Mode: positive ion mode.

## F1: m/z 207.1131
56.9653:51|60.0452:43 "C2H6NO+"|70.0656:37 "C4H8N+"|83.0494:54 "C5H7O+"|84.0809:65 "C5H10N+"|84.9598:242|96.0447:66 "C5H6NO+"|100.0756:298 "C5H10NO+"|102.9701:55|108.0443:55 "C6H6NO+"|120.0806:226 "C8H10N+"|143.9966:111|145.0495:36|166.0857:44 "C9H12NO2+"|170.9966:68|184.9694:62|189.0071:319|189.0660:72|189.1018:134 "C11H13N2O+"|190.0859:135 "C11H12NO2+"|201.9331:38|207.1126:1000 "precursor"
Result: Ion C11H15N2O2+, likely [M+H]+ of C11H14N2O2; structure open. Observed at 0.4 min.

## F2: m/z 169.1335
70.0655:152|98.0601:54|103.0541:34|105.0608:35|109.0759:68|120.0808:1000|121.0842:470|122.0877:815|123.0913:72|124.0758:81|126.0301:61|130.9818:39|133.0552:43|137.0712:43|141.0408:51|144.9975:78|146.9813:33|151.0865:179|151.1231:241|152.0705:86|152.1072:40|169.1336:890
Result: Ion C9H17N2O+, likely [M+H]+ of C9H16N2O; structure open. Observed at 0.5 min.

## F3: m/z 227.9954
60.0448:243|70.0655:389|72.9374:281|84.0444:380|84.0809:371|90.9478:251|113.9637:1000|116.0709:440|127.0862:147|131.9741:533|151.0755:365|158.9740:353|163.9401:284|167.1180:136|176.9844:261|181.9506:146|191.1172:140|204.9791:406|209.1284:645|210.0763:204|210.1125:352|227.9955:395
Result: Reads as iron adduct ion (FeC7H10NO4+). Observed at 0.5 min.

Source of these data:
Species: Homo sapiens
Acquired on: Q Exactive
Preparation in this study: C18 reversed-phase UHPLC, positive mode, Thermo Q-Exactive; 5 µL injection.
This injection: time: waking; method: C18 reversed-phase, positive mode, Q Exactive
Study: SEED - - part 1 Jan 2018
Accession: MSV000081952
